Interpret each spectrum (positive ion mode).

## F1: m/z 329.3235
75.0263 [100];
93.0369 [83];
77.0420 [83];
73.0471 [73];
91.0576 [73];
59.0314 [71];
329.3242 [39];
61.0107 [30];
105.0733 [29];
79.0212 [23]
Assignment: No confident match or formula. Retention 65 s. Collision energy 35.

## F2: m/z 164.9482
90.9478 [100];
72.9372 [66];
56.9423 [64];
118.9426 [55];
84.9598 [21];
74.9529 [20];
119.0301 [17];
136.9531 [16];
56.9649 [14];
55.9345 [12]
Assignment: Likely inorganic or metal-containing ion. The spectrum may be mixed. Retention 42 s. Collision energy 35.

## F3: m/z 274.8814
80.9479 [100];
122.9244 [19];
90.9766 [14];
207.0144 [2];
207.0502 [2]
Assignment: Likely inorganic or metal-containing ion. The spectrum may be mixed. Retention 51 s. Collision energy 35.

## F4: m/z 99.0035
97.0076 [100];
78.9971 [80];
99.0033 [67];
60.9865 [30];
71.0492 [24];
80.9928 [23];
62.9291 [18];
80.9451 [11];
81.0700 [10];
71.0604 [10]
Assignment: Precursor loses HF to 78.9971. The spectrum may be mixed. Retention 40 s. Collision energy 35.

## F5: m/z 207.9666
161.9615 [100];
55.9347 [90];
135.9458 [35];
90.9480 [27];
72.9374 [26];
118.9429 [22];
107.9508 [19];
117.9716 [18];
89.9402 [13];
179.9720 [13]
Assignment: Likely inorganic or metal-containing ion. Retention 41 s. Collision energy 35.

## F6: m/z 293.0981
161.0639 [100];
132.0656 [84] (C5H10NO3+);
160.0605 [80] (C6H10NO4+);
133.0690 [72];
86.0602 [26] (C4H8NO+);
74.0602 [18] (C3H8NO+);
114.0551 [16] (C5H8NO2+);
87.0635 [15];
115.0584 [13];
88.0395 [13] (C3H6NO2+)
Assignment: Likely EDTA, O=C(O)CN(CCN(CC(=O)O)CC(=O)O)CC(=O)O (C10H16N2O8, [M+H]+). Likely class: Carboxylic acids and derivatives. Retention 65 s. Collision energy 35.
Ranked candidates for C10H16N2O8 [M+H]+: 90% EDTA, O=C(O)CN(CCN(CC(=O)O)CC(=O)O)CC(=O)O; 10% not listed

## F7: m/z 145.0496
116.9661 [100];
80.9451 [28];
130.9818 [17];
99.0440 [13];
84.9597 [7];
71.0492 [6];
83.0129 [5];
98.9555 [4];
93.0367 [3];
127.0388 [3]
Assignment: Tentative composition C6H9O4+. This spectrum alone may not be enough to confirm it. Much of the strong signal is not assigned to this ion. The spectrum may be mixed. Retention 40 s. Collision energy 35.

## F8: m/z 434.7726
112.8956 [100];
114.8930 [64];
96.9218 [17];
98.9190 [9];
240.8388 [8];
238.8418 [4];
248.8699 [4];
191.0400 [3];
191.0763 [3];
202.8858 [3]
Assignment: Likely inorganic or metal-containing ion. Retention 52 s. Collision energy 35.

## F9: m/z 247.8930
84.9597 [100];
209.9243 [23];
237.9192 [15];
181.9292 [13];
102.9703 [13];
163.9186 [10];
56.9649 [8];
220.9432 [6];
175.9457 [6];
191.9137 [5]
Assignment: Likely inorganic or metal-containing ion. Retention 42 s. Collision energy 35.

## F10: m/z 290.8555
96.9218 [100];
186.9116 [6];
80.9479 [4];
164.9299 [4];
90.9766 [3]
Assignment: Likely inorganic or metal-containing ion. Retention 52 s. Collision energy 35.

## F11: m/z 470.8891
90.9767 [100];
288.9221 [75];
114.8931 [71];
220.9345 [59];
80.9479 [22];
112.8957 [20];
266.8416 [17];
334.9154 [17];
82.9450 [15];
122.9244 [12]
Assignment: Likely inorganic or metal-containing ion. Retention 49 s. Collision energy 35.

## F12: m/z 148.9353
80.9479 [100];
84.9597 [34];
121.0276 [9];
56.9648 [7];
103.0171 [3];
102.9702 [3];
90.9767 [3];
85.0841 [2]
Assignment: Likely inorganic or metal-containing ion. Retention 55 s. Collision energy 35.

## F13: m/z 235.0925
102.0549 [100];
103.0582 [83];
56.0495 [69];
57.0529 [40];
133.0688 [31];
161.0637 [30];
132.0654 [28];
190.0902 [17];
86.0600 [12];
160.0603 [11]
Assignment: [M+H]+ of C8H14N2O6; best candidate, uncertain: Ethylenediaminetriacetic acid, O=C(O)CNCCN(CC(=O)O)CC(=O)O. Much of the strong signal is not assigned to this ion. Retention 65 s. Collision energy 35.

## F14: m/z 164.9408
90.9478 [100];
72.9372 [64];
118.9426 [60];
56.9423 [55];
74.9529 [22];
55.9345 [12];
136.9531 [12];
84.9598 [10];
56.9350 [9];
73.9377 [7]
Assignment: Likely inorganic or metal-containing ion. The spectrum may be mixed. Retention 41 s. Collision energy 35.

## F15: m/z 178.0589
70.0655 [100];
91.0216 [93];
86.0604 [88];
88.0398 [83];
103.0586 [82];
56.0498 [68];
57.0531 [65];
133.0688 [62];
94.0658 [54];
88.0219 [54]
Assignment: Tentative composition C6H9N3NaO2+. A better scan would help confirm this. The spectrum may be mixed. Retention 61 s. Collision energy 35.

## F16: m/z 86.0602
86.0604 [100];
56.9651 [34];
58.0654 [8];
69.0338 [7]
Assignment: Likely formula C4H7NO ([M+H]+, ion C4H8NO+). The spectrum may be mixed. Retention 40 s. Collision energy 35.

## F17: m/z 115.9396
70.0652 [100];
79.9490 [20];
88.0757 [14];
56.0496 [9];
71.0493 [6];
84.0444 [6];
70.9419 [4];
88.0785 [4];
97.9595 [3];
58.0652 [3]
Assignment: Unassigned. The spectrum may be mixed. Retention 41 s. Collision energy 35.

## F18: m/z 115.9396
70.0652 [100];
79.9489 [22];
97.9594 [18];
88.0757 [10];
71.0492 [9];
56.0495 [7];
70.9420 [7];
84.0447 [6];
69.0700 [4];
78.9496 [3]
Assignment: Unknown. The spectrum may be mixed. Retention 39 s. Collision energy 35.

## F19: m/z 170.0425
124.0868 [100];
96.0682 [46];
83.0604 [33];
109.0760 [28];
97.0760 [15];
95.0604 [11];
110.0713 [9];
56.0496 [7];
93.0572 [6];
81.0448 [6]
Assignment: The ion is C5H9NNaO4+. Another ion of the same compound would help confirm this. Much of the strong signal is not assigned to this ion. The spectrum may be mixed. Retention 59 s. Collision energy 35.

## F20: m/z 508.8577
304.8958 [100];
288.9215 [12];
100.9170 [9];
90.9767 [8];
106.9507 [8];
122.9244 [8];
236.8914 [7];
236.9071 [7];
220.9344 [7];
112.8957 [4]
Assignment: Likely inorganic or metal-containing ion. Retention 50 s. Collision energy 35.

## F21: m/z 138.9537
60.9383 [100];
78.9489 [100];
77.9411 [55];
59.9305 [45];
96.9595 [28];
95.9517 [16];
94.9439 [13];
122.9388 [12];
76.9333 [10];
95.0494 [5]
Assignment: Likely inorganic or metal-containing ion. Retention 41 s. Collision energy 35.

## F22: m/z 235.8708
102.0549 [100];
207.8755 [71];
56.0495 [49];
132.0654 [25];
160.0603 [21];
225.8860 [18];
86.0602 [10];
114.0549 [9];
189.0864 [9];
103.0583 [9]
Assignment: Precursor loses CO to 207.8755. Retention 39 s. Collision energy 35.

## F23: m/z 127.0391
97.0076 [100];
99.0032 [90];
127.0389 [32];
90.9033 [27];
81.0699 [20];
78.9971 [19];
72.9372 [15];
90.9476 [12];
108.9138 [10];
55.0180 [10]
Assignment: Tentative composition C6H7O3+. Much of the strong signal is not assigned to this ion. The spectrum may be mixed. Retention 41 s. Collision energy 35.

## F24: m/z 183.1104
72.0809 [100] (C4H10N+);
138.0526 [36] (C5H9NNaO2+);
183.1110 [16] (precursor);
114.8933 [13];
61.0397 [11];
69.0337 [10] (C4H5O+);
141.0247 [9];
57.0336 [7] (C3H5O+);
123.0218 [6];
180.1951 [6]
Assignment: Likely formula C7H16N2O2 ([M+Na]+, ion C7H16N2NaO2+). Another ion of the same compound would help confirm this. Retention 57 s. Collision energy 35.

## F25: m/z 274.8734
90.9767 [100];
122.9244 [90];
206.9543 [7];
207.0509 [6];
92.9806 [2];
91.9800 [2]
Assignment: Likely inorganic or metal-containing ion. The spectrum may be mixed. Retention 48 s. Collision energy 35.

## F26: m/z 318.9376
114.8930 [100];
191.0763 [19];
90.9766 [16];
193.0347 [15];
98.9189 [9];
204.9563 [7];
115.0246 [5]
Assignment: Likely inorganic or metal-containing ion. Retention 50 s. Collision energy 35.

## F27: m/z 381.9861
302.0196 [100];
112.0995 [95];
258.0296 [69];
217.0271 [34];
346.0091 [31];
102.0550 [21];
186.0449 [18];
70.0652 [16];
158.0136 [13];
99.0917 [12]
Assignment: Precursor loses HCl to 346.0091, HPO3 to 302.0196. Low-mass fragments fit 102.0550 C4H8NO2+, 99.0917 C5H11N2+, 70.0652 C4H8N+. Often a marker: 70.0652 (proline immonium); isomers are possible. Retention 63 s. Collision energy 35.

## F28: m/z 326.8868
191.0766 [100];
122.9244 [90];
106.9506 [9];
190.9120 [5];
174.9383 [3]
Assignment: Likely inorganic or metal-containing ion. Retention 48 s. Collision energy 35.

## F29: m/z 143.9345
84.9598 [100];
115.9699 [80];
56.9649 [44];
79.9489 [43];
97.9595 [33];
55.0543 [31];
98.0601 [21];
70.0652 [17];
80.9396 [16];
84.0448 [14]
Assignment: Likely inorganic or metal-containing ion. The spectrum may be mixed. Retention 42 s. Collision energy 35.

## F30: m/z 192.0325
146.0269 [100] (C5H8NO2S+);
100.0215 [86] (C4H6NS+);
58.9951 [69] (C2H3S+);
88.0393 [45] (C3H6NO2+);
86.9899 [24] (C3H3OS+);
105.0004 [18] (C3H5O2S+);
192.0320 [5] (precursor);
101.0056 [4] (C4H5OS+);
56.0495 [4] (C3H6N+);
76.0217 [4] (C2H6NS+)
Assignment: [M+H]+ of C6H9NO4S; best candidate, uncertain: 2-methyl-1,3-thiazolidine-2,4-dicarboxylic acid, CC1(C(=O)O)NC(C(=O)O)CS1. Likely class: Carboxylic acids and derivatives. Retention 67 s. Collision energy 35.
Ranked candidates for C6H9NO4S [M+H]+: 61% 2-methyl-1,3-thiazolidine-2,4-dicarboxylic acid, CC1(C(=O)O)NC(C(=O)O)CS1; 6% 2-(carboxymethyl)-1,3-thiazolidine-4-carboxylic acid, O=C(O)CC1NC(C(=O)O)CS1; 6% thiomorpholine-3,5-dicarboxylic acid, O=C(O)C1CSCC(C(=O)O)N1; 5% thiomorpholine-2,5-dicarboxylic acid, O=C(O)C1CSC(C(=O)O)CN1; 4% 2-methyl-1,3-thiazolidine-2,5-dicarboxylic acid, CC1(C(=O)O)NCC(C(=O)O)S1; 18% not listed

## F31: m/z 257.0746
257.0749 [100] (precursor);
239.0645 [52] (C8H12N2NaO5+);
61.0399 [8];
57.0701 [5] (C4H9+);
199.0701 [5];
93.0760 [4];
165.2106 [4];
69.0701 [4] (C5H9+);
224.9585 [4];
88.9312 [4]
Assignment: [M+Na]+ of C8H14N2O6; best candidate, uncertain: Ethylenediaminetriacetic acid, O=C(O)CNCCN(CC(=O)O)CC(=O)O. Likely class: Carboxylic acids and derivatives. Another ion of the same compound would help confirm this. Retention 64 s. Collision energy 35.

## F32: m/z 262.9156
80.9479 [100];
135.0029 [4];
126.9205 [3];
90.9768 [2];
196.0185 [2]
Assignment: Likely inorganic or metal-containing ion. Retention 50 s. Collision energy 35.

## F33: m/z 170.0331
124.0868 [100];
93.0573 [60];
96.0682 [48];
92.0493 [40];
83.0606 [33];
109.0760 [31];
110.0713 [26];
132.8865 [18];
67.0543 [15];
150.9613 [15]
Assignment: Unassigned. The spectrum may be mixed. Retention 63 s. Collision energy 35.

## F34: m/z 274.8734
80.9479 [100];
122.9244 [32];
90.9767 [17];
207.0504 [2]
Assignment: Likely inorganic or metal-containing ion. Retention 50 s. Collision energy 35.

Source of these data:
MS platform: Thermo Orbitrap ID-X tribrid
Run type: pooled QC
This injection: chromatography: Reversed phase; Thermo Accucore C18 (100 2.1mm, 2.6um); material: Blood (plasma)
Dataset: Metabolomics of COVID patients
Repository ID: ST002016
